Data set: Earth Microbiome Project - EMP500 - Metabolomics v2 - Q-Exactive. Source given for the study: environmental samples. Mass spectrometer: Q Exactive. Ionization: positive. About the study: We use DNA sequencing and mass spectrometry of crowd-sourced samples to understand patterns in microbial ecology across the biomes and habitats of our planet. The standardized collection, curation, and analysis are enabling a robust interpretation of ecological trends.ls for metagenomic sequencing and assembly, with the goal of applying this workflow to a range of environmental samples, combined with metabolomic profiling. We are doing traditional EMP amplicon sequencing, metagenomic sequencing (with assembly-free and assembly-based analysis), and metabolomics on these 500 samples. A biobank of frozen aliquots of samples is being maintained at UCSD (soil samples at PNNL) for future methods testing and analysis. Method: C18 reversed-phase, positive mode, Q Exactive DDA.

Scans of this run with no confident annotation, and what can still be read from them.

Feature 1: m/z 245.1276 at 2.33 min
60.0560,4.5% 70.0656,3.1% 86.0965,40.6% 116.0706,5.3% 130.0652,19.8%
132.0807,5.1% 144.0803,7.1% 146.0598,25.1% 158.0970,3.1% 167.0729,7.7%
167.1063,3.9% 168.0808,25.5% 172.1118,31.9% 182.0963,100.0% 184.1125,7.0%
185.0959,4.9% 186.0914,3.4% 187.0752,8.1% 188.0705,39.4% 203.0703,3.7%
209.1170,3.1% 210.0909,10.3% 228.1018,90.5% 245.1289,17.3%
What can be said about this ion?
C14H17N2O2+; most likely C14H16N2O2 as [M+H]+. No structure assigned. Class: Harmala alkaloids. Estimated probability 0.78.
Chance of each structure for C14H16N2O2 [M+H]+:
- CC1(C)NC(C(=O)O)Cc2c1[nH]c1ccccc21, p=40%
- CCC1NC(C(=O)O)Cc2c1[nH]c1ccccc21, p=26%
- none of these, p=34%
Peak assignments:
- 86.0965 C5H12N+ (loss of C9H5NO2)
- 116.0706 C5H10NO2+ (loss of C9H7N)
- 130.0652 C9H8N+ (loss of C5H9NO2)
- 132.0807 C9H10N+ (loss of C5H7NO2)
- 144.0803 C10H10N+ (loss of C4H7NO2)
- 146.0598 C9H8NO+ (loss of C5H9NO)
- 168.0808 C12H10N+ (loss of C2H7NO2)
- 172.1118 C12H14N+ (loss of C2H3NO2)
- 182.0963 C13H12N+ (loss of CH5NO2)
- 184.1125 C13H14N+ (loss of CH3NO2)
- 185.0959 C13H13O+ (loss of CH4N2O)
- 187.0752 C12H11O2+ (loss of C2H6N2)
- 188.0705 C11H10NO2+ (loss of C3H7N)
- 210.0909 C14H12NO+ (loss of H2O + NH3)
- 228.1018 C14H14NO2+ (loss of NH3)
- 245.1289 C14H17N2O2+ precursor

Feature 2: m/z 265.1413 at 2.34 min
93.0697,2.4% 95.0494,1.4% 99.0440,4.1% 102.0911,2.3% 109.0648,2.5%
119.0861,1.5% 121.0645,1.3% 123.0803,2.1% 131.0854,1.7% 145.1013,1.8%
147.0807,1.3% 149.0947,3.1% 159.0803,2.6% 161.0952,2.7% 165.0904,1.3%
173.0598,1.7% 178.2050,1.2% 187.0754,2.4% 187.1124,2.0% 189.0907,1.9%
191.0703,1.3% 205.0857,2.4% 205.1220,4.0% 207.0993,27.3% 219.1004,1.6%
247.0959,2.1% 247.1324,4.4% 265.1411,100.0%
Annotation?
Best ion formula, uncertain: C13H22NaO4+. This ion alone may not settle the call. Estimated probability 0.84.
Peak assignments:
- 93.0697 C7H9+ (loss of C6H13NaO4)
- 95.0494 C6H7O+ (loss of C7H15NaO3)
- 99.0440 C5H7O2+ (loss of C8H15NaO2)
- 109.0648 C7H9O+ (loss of C6H13NaO3)
- 119.0861 C9H11+ (loss of C4H11NaO4)
- 121.0645 C8H9O+ (loss of C5H13NaO3)
- 123.0803 C8H11O+ (loss of C5H11NaO3)
- 131.0854 C10H11+ (loss of C3H11NaO4)
- 145.1013 C11H13+ (loss of C2H9NaO4)
- 147.0807 C10H11O+ (loss of C3H11NaO3)
- 159.0803 C11H11O+ (loss of C2H11NaO3)
- 161.0952 C11H13O+ (loss of C2H9NaO3)
- 165.0904 C10H13O2+ (loss of C3H9NaO2)
- 187.1124 C13H15O+ (loss of H7NaO3)
- 205.1220 C13H17O2+ (loss of H5NaO2)
- 207.0993 C10H16NaO3+ (loss of C3H6O)
- 265.1411 C13H22NaO4+ precursor

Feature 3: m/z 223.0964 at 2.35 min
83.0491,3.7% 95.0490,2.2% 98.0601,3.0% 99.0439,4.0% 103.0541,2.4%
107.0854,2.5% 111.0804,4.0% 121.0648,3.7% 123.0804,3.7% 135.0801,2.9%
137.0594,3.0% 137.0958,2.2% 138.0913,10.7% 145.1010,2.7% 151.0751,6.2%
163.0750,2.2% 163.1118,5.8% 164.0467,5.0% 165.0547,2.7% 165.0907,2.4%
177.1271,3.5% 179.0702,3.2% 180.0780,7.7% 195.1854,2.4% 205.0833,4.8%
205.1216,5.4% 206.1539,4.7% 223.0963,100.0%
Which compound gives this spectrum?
Ion formula C12H15O4+; adduct and structure open. Estimated probability 0.97.
Peak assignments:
- 83.0491 C5H7O+ (loss of C7H8O3)
- 95.0490 C6H7O+ (loss of C6H8O3)
- 99.0439 C5H7O2+ (loss of C7H8O2)
- 103.0541 C8H7+ (loss of C4H8O4)
- 107.0854 C8H11+ (loss of C4H4O4)
- 111.0804 C7H11O+ (loss of C5H4O3)
- 121.0648 C8H9O+ (loss of C4H6O3)
- 123.0804 C8H11O+ (loss of C4H4O3)
- 135.0801 C9H11O+ (loss of C3H4O3)
- 137.0594 C8H9O2+ (loss of C4H6O2)
- 137.0958 C9H13O+ (loss of C3H2O3)
- 145.1010 C11H13+ (loss of CH2O4)
- 151.0751 C9H11O2+ (loss of C3H4O2)
- 163.0750 C10H11O2+ (loss of C2H4O2)
- 164.0467 C9H8O3+•
- 165.0547 C9H9O3+ (loss of C3H6O)
- 165.0907 C10H13O2+ (loss of C2H2O2)
- 179.0702 C10H11O3+ (loss of C2H4O)
- 180.0780 C10H12O3+•
- 223.0963 C12H15O4+ precursor

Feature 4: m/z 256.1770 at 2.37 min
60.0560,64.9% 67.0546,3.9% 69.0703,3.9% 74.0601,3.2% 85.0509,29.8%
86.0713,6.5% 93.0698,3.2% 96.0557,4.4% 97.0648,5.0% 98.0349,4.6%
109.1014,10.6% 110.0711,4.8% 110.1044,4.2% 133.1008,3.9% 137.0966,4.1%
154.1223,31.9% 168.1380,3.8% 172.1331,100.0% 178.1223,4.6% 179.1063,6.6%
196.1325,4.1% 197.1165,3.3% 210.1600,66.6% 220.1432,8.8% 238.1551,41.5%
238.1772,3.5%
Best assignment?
Low-mass fragments fit 109.1014 C8H13+, 86.0713 C3H8N3+. Tentative formulas, best first: C11H22N5O2+ (score 0.27, explains 82%).

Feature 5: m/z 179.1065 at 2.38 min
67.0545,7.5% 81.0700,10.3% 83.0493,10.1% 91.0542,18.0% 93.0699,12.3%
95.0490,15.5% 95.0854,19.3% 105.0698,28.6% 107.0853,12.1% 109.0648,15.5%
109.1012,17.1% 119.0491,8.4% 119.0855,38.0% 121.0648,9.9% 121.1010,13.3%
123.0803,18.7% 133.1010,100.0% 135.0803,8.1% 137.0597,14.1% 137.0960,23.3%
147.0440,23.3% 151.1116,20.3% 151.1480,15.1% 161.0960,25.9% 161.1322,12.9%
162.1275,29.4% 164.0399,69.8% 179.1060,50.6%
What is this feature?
C11H15O2+; most likely C11H14O2 as [M+H]+. No structure assigned. Estimated probability 0.74.
Chance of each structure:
- Loliolide, CC1(C)CC(O)CC2(C)OC(=O)C=C12 as [M+H-H2O]+, p=19%
- 4a,7-dimethyl-6,8a-dihydro-5H-chromen-2-one, CC1=CC2OC(=O)C=CC2(C)CC1 as [M+H]+, p=4%
- none of these, p=77%
Peak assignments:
- 67.0545 C5H7+ (loss of C6H8O2)
- 81.0700 C6H9+ (loss of C5H6O2)
- 83.0493 C5H7O+ (loss of C6H8O)
- 91.0542 C7H7+ (loss of C4H8O2)
- 93.0699 C7H9+ (loss of C4H6O2)
- 95.0490 C6H7O+ (loss of C5H8O)
- 95.0854 C7H11+ (loss of C4H4O2)
- 105.0698 C8H9+ (loss of C3H6O2)
- 107.0853 C8H11+ (loss of C3H4O2)
- 109.0648 C7H9O+ (loss of C4H6O)
- 109.1012 C8H13+ (loss of C3H2O2)
- 119.0491 C8H7O+ (loss of C3H8O)
- 119.0855 C9H11+ (loss of C2H4O2)
- 121.0648 C8H9O+ (loss of C3H6O)
- 121.1010 C9H13+ (loss of C2H2O2)
- 123.0803 C8H11O+ (loss of C3H4O)
- 133.1010 C10H13+ (loss of CH2O2)
- 135.0803 C9H11O+ (loss of C2H4O)
- 137.0597 C8H9O2+ (loss of C3H6)
- 137.0960 C9H13O+ (loss of C2H2O)
- 151.1116 C10H15O+ (loss of CO)
- 161.0960 C11H13O+ (loss of H2O)
- 179.1060 C11H15O2+ precursor

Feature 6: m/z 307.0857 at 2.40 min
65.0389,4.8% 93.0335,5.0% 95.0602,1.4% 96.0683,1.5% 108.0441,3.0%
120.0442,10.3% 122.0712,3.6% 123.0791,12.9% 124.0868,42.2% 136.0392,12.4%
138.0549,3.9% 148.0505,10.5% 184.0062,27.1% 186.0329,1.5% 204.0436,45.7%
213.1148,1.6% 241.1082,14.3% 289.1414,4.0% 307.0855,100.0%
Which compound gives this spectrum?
Likely Cc1cc(C)nc(NS(=O)(=O)c2ccc(NC=O)cc2)n1 (C13H14N4O3S, [M+H]+). Class: Benzene and substituted derivatives. Estimated probability 0.73.
Chance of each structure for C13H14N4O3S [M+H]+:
- Cc1cc(C)nc(NS(=O)(=O)c2ccc(NC=O)cc2)n1, p=73%
- none of these, p=27%
Peak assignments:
- 65.0389 C5H5+
- 93.0335 C6H5O+
- 108.0441 C6H6NO+ (loss of C7H9N3O2S)
- 120.0442 C7H6NO+ (*c1ccc(NC=O)cc1)
- 122.0712 C6H8N3+ (*Nc1nc(C)cc(C)n1)
- 123.0791 C6H9N3+•
- 124.0868 C6H10N3+ (*Nc1nc(C)cc(C)n1)
- 136.0392 C7H6NO2+ (loss of C6H9N3OS)
- 138.0549 C7H8NO2+ (loss of C6H7N3OS)
- 148.0505 C7H6N3O+ (loss of C6H9NO2S)
- 184.0062 C7H6NO3S+ (*S(=O)(=O)c1ccc(NC=O)cc1)
- 204.0436 C6H10N3O3S+ (loss of C7H5N)
- 241.1082 C13H13N4O+ (loss of H2O2S)
- 307.0855 C13H15N4O3S+ precursor

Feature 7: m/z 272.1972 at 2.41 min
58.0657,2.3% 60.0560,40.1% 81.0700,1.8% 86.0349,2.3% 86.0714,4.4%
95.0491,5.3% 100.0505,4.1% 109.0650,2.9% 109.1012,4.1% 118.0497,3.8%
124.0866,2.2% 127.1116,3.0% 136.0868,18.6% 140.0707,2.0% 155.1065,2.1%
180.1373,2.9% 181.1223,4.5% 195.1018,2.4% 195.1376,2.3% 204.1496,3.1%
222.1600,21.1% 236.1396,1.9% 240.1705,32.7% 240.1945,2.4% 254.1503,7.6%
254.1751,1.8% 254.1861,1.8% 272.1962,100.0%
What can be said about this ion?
Precursor loses CH4O to 240.1705. Tentative formulas, best first: C13H26N3O3+ (score 0.76, explains 82%). If right, neutral C13H25N3O3, [M+H]+. Under C13H26N3O3+: fragment formulas: 254.1861 C13H24N3O2+, 240.1705 C12H22N3O2+, 222.1600 C12H20N3O+, 204.1496 C12H18N3+, 195.1376 C12H19O2+, 181.1223 C11H17O2+, 180.1373 C11H18NO+, 155.1065 C9H15O2+, 140.0707 C7H10NO2+, 136.0868 C7H10N3+, 127.1116 C8H15O+, 124.0866 C6H10N3+, 118.0497 C4H8NO3+, 109.1012 C8H13+, 109.0650 C7H9O+, 100.0505 C3H6N3O+, 95.0491 C6H7O+, 86.0714 C3H8N3+, 81.0700 C6H9+, 58.0657 C3H8N+.

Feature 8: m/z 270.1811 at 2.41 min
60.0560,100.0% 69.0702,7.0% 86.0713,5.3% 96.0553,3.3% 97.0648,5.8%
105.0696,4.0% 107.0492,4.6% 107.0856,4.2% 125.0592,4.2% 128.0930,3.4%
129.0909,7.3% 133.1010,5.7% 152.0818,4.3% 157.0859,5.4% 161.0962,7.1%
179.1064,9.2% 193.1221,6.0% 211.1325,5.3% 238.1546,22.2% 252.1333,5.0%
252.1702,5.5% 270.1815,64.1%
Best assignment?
C13H24N3O3+; most likely C13H23N3O3 as [M+H]+. No structure assigned. A better scan would help confirm this. Estimated probability 0.85.
Peak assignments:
- 69.0702 C5H9+
- 86.0713 C3H8N3+ (loss of C10H16O3)
- 97.0648 C6H9O+ (loss of C7H15N3O2)
- 105.0696 C8H9+ (loss of C5H15N3O3)
- 107.0492 C7H7O+ (loss of C6H17N3O2)
- 107.0856 C8H11+ (loss of C5H13N3O3)
- 125.0592 C7H9O2+ (loss of C6H15N3O)
- 129.0909 C7H13O2+ (loss of C6H11N3O)
- 133.1010 C10H13+ (loss of C3H11N3O3)
- 152.0818 C7H10N3O+ (loss of C6H14O2)
- 157.0859 C8H13O3+ (loss of C5H11N3)
- 161.0962 C11H13O+ (loss of C2H11N3O2)
- 179.1064 C11H15O2+ (loss of C2H9N3O)
- 193.1221 C12H17O2+ (loss of CH7N3O)
- 211.1325 C12H19O3+ (loss of CH5N3)
- 238.1546 C12H20N3O2+ (loss of CH4O)
- 252.1702 C13H22N3O2+ (loss of H2O)
- 270.1815 C13H24N3O3+ precursor
